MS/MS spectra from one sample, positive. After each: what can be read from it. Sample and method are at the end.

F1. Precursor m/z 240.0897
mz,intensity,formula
140.0319,100,C6H6NO3+
122.0224,95,C6H4NO2+
112.0378,82,C5H6NO2+
94.0263,38,C5H4NO+
89.0404,24,
202.0881,16,
150.0540,16,C8H8NO2+ (loss of C3H6O3)
166.0956,15,
101.0570,12,C5H9O2+
110.0668,12,
84.0803,11,C5H10N+
113.0414,11,
126.0630,11,
129.1007,10,
136.0733,10,C8H10NO+
148.0749,9,C9H10NO+ (loss of C2H4O4)
152.0793,9,
141.0328,9,
Result: Tentative composition C11H14NO5+. A better scan would help confirm this. Retention time: 0.4 min.

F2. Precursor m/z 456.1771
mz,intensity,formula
456.1706,100,C17H31N5NaO4S2+ precursor
390.2106,18,C17H29N5NaO4+ (loss of H2S2)
279.1761,12,
438.1614,7,
439.1627,7,
345.1425,6,
391.2119,6,
280.1867,4,
344.1366,4,
371.1206,4,
248.1323,4,
84.0785,4,C5H10N+
283.0583,3,
360.2102,3,
215.1374,3,
437.1555,3,
256.0908,3,
128.0687,3,C6H10NO2+
Result: Tentative composition C17H31N5NaO4S2+. This ion alone may not settle the call. Retention time: 0.4 min.

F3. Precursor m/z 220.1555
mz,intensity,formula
202.1411,100,C10H20NO3+ (loss of H2O)
146.0792,86,C6H12NO3+ (loss of C4H10O)
142.1208,29,C8H16NO+ (loss of C2H6O3)
184.1303,19,C10H18NO2+ (loss of 2 H2O)
128.0676,16,
130.1207,11,C7H16NO+ (loss of C3H6O3)
203.1441,11,
68.0483,9,C4H6N+
132.0643,8,C5H10NO3+ (loss of C5H12O)
114.0565,7,
134.9402,7,
176.0777,7,
100.0726,7,C5H10NO+
143.1251,7,
131.0533,6,
158.0602,6,
131.0003,6,
147.0812,6,
Result: [M+H]+ of C10H21NO4; best candidate, uncertain: Miglustat, CCCCN1CC(O)C(O)C(O)C1CO. Retention time: 0.5 min.
Candidates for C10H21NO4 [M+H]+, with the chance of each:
0.50 Miglustat, CCCCN1CC(O)C(O)C(O)C1CO
0.04 CCCCCN1CC(O)C(O)C(O)C1O (in silico)
0.46 other

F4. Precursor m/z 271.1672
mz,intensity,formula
271.1633,100,C13H23N2O4+ precursor
136.0744,27,C8H10NO+
94.0628,13,C6H8N+
154.0839,12,C8H12NO2+
171.1110,11,C8H15N2O2+
152.0685,7,C8H10NO2+
101.0576,7,C5H9O2+
130.9983,7,
100.0737,6,C5H10NO+
126.0887,5,C7H12NO+
172.1128,5,
149.0094,5,
172.0748,4,C11H10NO+ (loss of C2H13NO3)
144.1012,4,C7H14NO2+
98.0938,4,C6H12N+
176.9360,4,
82.9795,3,
Result: Tentative composition C13H23N2O4+. A better scan would help confirm this. Retention time: 2.1 min.

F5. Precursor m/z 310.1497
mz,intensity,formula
146.0251,100,C5H8NO2S+
310.1457,29,C16H24NO3S+ precursor
100.0201,17,C4H6NS+
104.9986,8,C3H5O2S+
224.9112,4,
119.0850,3,
168.0776,3,
84.0786,3,
120.0801,3,
230.9661,3,
Result: Tentative composition C16H24NO3S+. Retention time: 2.3 min.
Candidates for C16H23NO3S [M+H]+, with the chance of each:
0.10 CCC(C)(C)c1ccc(OCC2NC(C(=O)O)CS2)cc1
0.08 Cc1ccc(C(C)(C)C)c(OCC2NC(C(=O)O)CS2)c1
0.82 other

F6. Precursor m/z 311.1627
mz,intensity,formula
311.1594,100,C15H23N2O5+ precursor
193.0944,21,C10H13N2O2+
211.1045,20,C10H15N2O3+
293.1485,11,C15H21N2O4+ (loss of H2O)
194.1122,6,
101.0585,6,C5H9O2+
309.1815,6,
112.0394,6,C5H6NO2+
129.0992,5,C6H13N2O+
84.9588,4,
164.1003,4,
136.0325,3,
110.0698,3,
100.0744,3,C5H10NO+
120.0793,3,C8H10N+
212.1114,3,
235.1222,3,
85.0834,3,
Result: Tentative composition C15H23N2O5+. Retention time: 2.6 min.

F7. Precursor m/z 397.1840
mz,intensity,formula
234.1466,100,
192.1371,24,
216.1362,17,C14H18NO+
176.1045,16,C11H14NO+
235.1501,16,
148.0771,9,C6H14NOS+
193.1360,5,C8H21N2OS+
147.0639,5,C6H11O4+
130.9993,5,
137.0812,4,
115.9575,4,
236.1557,3,
188.1033,3,
192.0987,3,
202.1184,3,
150.0867,2,
164.0697,2,
120.0774,2,
Result: Tentative composition C19H29N2O5S+. Retention time: 3.6 min.

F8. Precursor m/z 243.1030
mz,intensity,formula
133.0632,100,C9H9O+
105.0680,73,C8H9+
123.0430,72,C7H7O2+
107.0476,47,C7H7O+ hydroxybenzyl
134.0662,14,
103.0530,10,C8H7+
106.0703,9,
91.0519,8,C7H7+ benzyl/tropylium
131.0014,8,
160.9716,7,
108.0526,7,
121.0643,7,C8H9O+
124.0453,7,
81.0690,6,C6H9+
149.0584,5,C9H9O2+ (loss of C6H6O)
Result: [M+H]+ of C15H14O3, probably Equol, Oc1ccc(C2COc3cc(O)ccc3C2)cc1. Class: Isoflavonoids. Retention time: 4.4 min.
Candidates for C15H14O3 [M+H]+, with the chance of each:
0.88 Equol, Oc1ccc(C2COc3cc(O)ccc3C2)cc1
0.12 other

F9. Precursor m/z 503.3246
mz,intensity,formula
503.3178,100,C24H48NaO9+ precursor
445.3152,15,C24H45O7+ (loss of H3NaO2)
446.3163,4,
501.2938,2,
447.3117,1,
366.8833,1,
Result: Likely formula C24H48O9 ([M+Na]+, ion C24H48NaO9+). Retention time: 6.6 min.
Candidates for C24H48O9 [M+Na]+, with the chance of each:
0.46 CCCCCCCCCCOCCOCCOCCOCCOCCOCCOCC(=O)O
0.54 other

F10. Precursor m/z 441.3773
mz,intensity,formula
163.1460,100,C12H19+
133.0992,74,C10H13+
203.1764,69,C15H23+
161.1303,67,C12H17+
229.1925,58,C17H25+
135.1141,58,C10H15+
95.0838,58,C7H11+
175.1459,56,C13H19+
215.1779,52,C16H23+
121.0991,50,C9H13+
423.3595,50,C30H47O+ (loss of H2O)
159.1143,49,C12H15+
149.1293,45,C11H17+
107.0832,41,C8H11+
109.0992,41,C8H13+
119.0843,40,C9H11+
187.1471,36,C14H19+
189.1614,33,C14H21+
Result: [M+H]+ of C30H48O2, probably Soyaspongenol C, CC1(C)C=CC2(C)CCC3(C)C(=CCC4C5(C)CCC(O)C(C)(CO)C5CCC43C)C2C1. Class: Prenol lipids. A better scan would help confirm this. Retention time: 7.3 min.
Candidates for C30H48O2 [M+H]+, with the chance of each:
0.72 Soyaspongenol C, CC1(C)C=CC2(C)CCC3(C)C(=CCC4C5(C)CCC(O)C(C)(CO)C5CCC43C)C2C1
0.05 allobetulone, CC1(C)CCC23CCC4(C)C(CCC5C6(C)CCC(=O)C(C)(C)C6CCC54C)C2C1OC3
0.04 betulone, C=C(C)C1CCC2(CO)CCC3(C)C(CCC4C5(C)CCC(=O)C(C)(C)C5CCC43C)C12
0.19 other

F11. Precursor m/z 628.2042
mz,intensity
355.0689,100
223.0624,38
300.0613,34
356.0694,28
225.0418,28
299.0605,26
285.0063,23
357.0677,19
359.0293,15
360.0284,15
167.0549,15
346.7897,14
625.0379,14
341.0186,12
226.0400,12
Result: Likely siloxane background ion. Retention time: 9.0 min.

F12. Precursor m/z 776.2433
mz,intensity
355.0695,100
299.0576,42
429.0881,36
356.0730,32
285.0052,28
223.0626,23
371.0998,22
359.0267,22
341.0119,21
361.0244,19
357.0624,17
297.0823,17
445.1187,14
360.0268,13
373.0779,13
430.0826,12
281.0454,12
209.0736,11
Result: Likely siloxane background ion. Retention time: 10.0 min.

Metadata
Sample origin: Mus musculus
Instrument: maXis
Genotype: TH-Cre
Treatment: activating DREADD virus with C21
Material: feces
Time: day 1 of C21
Repository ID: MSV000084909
